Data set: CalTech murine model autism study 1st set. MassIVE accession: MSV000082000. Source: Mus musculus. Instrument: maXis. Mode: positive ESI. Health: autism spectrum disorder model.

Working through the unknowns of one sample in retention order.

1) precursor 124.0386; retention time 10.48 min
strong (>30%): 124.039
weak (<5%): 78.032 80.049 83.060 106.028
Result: [M+H]+ of C6H5NO2; best candidate, uncertain: nicotinic acid, O=C(O)c1cccnc1. Class: Pyridines and derivatives.
Peaks:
  124.039 = C6H6NO2+ (precursor)
  106.028 = C6H4NO+ (H2O lost)
  80.049 = C5H6N+ (CO2 lost)
Ranked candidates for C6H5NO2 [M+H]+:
  nicotinic acid, O=C(O)c1cccnc1, p=60%
  Isonicotinic acid, O=C(O)c1ccncc1, p=5%
  Picolinic acid, O=C(O)c1ccccn1, p=4%
  something else, p=31%

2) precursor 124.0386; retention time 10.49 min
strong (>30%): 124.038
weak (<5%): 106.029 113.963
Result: [M+H]+ of C6H5NO2; best candidate, uncertain: nicotinic acid, O=C(O)c1cccnc1. A better scan would help confirm this.
Peaks:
  124.038 = C6H6NO2+ (precursor)
  106.029 = C6H4NO+ (H2O lost)
Ranked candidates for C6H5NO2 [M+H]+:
  nicotinic acid, O=C(O)c1cccnc1, p=56%
  Isonicotinic acid, O=C(O)c1ccncc1, p=5%
  Picolinic acid, O=C(O)c1ccccn1, p=4%
  something else, p=35%

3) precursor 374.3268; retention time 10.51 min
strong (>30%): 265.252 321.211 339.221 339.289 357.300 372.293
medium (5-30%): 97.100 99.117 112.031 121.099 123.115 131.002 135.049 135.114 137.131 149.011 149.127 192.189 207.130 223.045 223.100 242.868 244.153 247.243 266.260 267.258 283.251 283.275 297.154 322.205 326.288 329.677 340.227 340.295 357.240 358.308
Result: Ion C21H44NO4+, likely [M+NH4]+ of C21H40O4; structure open.
